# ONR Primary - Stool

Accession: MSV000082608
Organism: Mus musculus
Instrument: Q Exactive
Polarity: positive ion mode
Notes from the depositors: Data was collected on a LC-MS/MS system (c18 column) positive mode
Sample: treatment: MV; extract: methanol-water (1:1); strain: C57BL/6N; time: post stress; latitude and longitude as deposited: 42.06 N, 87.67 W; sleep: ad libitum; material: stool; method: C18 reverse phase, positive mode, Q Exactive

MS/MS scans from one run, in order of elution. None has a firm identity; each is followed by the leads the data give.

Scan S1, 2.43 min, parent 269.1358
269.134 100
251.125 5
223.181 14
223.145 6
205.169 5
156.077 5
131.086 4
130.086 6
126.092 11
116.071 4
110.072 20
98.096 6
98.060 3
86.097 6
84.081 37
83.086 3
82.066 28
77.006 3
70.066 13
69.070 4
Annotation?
Mass differences fit H2O to 251.125. Fragments with one fitting formula: 126.092 C7H12NO+, 86.097 C5H12N+, 84.081 C5H10N+, 82.066 C5H8N+, 70.066 C4H8N+.

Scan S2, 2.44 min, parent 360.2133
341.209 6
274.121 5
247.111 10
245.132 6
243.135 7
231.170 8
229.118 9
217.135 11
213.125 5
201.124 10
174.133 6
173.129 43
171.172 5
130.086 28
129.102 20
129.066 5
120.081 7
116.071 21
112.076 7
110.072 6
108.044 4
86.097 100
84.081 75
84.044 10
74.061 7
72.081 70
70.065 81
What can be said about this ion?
Peaks explained: 86.097 C5H12N+, 84.081 C5H10N+, 70.065 C4H8N+. Tentatively Leu-Asp-Ile, CCC(C)C(NC(=O)C(CC(=O)O)NC(=O)C(N)CC(C)C)C(=O)O or a related isomer (C16H29N3O6, [M+H]+). Confidence 0.50.
Ranked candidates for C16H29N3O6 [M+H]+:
- Ile-Asp-Ile, CCC(C)C(N)C(=O)NC(CC(=O)O)C(=O)NC(C(=O)O)C(C)CC, p=11%
- Leu-Asp-Leu, CC(C)CC(N)C(=O)NC(CC(=O)O)C(=O)NC(CC(C)C)C(=O)O, p=8%
- Leu-Asp-Ile, CCC(C)C(NC(=O)C(CC(=O)O)NC(=O)C(N)CC(C)C)C(=O)O, p=7%
- Ile-Asp-Leu, CCC(C)C(N)C(=O)NC(CC(=O)O)C(=O)NC(CC(C)C)C(=O)O, p=6%
- something else, p=68%

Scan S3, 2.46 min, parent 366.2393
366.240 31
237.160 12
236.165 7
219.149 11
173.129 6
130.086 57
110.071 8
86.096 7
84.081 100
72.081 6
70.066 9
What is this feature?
Fragments with one fitting formula: 130.086 C6H12NO2+, 86.096 C5H12N+, 84.081 C5H10N+, 72.081 C4H10N+, 70.066 C4H8N+. Candidate ion formulas, none certain: C19H32N3O4+ 0.22.

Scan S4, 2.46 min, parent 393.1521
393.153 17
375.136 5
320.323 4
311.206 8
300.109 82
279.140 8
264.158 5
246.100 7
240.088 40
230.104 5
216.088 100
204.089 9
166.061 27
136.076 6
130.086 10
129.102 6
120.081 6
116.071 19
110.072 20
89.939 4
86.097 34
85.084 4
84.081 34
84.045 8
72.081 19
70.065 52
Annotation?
Fragments: 300.109 C14H14N5O3+, 216.088 C10H10N5O+. Tentatively COC(=O)NC(C(=O)OC)C(O)Cc1c(C)nc2n(C)c3nc[nH]c3c(=O)n12 (C16H20N6O6, [M+H]+). Confidence 0.51.
Ranked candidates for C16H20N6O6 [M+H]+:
- COC(=O)NC(C(=O)OC)C(O)Cc1c(C)nc2n(C)c3nc[nH]c3c(=O)n12, p=51%
- something else, p=49%

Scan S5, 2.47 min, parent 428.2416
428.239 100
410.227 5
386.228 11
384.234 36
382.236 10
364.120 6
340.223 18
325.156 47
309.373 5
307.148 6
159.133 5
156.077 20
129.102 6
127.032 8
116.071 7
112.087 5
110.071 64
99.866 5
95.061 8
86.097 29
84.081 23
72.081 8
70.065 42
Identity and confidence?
Mass differences fit CH2O2 to 382.236. Fragments with one fitting formula: 110.071 C5H8N3+, 86.097 C5H12N+, 84.081 C5H10N+, 72.081 C4H10N+, 70.065 C4H8N+.

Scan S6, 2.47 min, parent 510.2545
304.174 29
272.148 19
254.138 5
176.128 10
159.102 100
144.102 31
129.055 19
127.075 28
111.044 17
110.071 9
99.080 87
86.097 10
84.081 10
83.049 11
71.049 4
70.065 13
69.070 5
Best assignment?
Candidate ion formulas, none certain: C22H40NO12+ 0.88. If C22H40NO12+: fragment formulas: 304.174 C14H26NO6+, 159.102 C8H15O3+, 127.075 C7H11O2+, 99.080 C6H11O+.

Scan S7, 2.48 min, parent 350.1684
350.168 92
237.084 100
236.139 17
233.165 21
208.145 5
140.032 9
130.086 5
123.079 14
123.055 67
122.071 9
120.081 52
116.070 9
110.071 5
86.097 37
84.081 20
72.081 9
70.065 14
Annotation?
Main product ions: 237.084 C9H14N2NaO4+, 123.055 C6H7N2O+, 120.081 C8H10N+, 86.097 C5H12N+. Likely formula C15H25N3O5 ([M+Na]+, ion C15H25N3NaO5+). Confidence 0.86.

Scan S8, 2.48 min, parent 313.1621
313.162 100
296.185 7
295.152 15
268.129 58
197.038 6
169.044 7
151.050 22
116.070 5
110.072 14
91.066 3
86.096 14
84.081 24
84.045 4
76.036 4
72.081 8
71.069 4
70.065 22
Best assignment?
Mass differences fit H2O to 295.152. Fragments with one fitting formula: 116.070 C5H10NO2+, 86.096 C5H12N+, 84.081 C5H10N+, 72.081 C4H10N+, 70.065 C4H8N+.
